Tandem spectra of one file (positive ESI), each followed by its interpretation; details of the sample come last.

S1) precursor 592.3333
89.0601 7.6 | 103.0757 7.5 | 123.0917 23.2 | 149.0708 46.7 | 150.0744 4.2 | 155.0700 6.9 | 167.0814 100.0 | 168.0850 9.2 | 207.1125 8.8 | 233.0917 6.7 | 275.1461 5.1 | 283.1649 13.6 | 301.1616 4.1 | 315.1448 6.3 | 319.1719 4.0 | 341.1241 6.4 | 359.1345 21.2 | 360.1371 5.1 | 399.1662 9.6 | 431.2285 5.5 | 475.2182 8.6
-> Peaks explained: 359.1345 C17H19N4O5+, 283.1649 C14H23N2O4+, 207.1125 C11H15N2O2+, 167.0814 C8H11N2O2+, 149.0708 C8H9N2O+, 123.0917 C7H11N2+. C29H46N5O8+; most likely C29H42N4O8 as [M+NH4]+. No structure assigned. Likely class: Benzene and substituted derivatives. (p = 0.89). RT 268 s.

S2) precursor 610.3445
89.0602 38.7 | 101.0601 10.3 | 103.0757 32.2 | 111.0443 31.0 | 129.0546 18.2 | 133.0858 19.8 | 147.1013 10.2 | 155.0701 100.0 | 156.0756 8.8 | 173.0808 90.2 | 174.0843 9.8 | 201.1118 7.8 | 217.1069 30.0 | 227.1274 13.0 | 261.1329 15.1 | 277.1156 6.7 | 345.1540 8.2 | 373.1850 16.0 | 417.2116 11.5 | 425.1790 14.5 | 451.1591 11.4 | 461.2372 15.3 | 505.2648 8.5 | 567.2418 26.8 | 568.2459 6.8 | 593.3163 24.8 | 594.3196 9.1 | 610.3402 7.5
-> Losses from the precursor: NH3 to 593.3163. Low-mass fragments fit 89.0602 C4H9O2+. Commonly read as 89.0602 (polyethylene glycol unit), though other structures fit. Formula candidates: C32H49N3NaO7+, score 0.10. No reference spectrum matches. RT 284 s.

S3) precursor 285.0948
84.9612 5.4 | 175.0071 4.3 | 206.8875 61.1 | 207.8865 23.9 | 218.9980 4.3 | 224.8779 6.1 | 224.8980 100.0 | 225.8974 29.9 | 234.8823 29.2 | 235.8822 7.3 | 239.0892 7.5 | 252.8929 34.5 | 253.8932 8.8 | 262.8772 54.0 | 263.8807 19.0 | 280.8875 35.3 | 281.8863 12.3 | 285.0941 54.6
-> Tentative composition C11H18NaO7+. This ion alone may not settle the call. Much of the strong signal is not assigned to this ion. RT 672 s.

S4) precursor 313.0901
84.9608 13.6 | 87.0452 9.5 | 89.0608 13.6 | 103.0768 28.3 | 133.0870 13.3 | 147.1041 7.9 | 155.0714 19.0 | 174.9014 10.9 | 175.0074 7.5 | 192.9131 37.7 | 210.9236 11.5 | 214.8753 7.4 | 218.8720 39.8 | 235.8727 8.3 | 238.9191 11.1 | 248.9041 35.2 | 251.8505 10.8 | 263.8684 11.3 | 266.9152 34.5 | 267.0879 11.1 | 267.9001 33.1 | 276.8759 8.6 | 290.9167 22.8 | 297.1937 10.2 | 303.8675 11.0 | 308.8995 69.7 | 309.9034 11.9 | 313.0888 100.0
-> Low-mass fragments fit 103.0768 C5H11O2+, 89.0608 C4H9O2+, 87.0452 C4H7O2+. Commonly read as 89.0608 (polyethylene glycol unit), though other structures fit. Formula: undetermined. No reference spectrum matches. RT 682 s.

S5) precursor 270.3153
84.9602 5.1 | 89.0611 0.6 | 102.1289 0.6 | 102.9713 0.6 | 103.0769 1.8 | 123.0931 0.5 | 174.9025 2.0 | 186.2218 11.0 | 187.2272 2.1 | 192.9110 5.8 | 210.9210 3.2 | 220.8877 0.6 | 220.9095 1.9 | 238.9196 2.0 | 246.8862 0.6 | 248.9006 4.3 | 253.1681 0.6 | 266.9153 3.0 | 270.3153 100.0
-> Peaks explained: 186.2218 C12H28N+, 102.1289 C6H16N+. Tentative composition C18H40N+. RT 719 s.

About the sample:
Species: Homo sapiens
Acquired on: Q Exactive
Study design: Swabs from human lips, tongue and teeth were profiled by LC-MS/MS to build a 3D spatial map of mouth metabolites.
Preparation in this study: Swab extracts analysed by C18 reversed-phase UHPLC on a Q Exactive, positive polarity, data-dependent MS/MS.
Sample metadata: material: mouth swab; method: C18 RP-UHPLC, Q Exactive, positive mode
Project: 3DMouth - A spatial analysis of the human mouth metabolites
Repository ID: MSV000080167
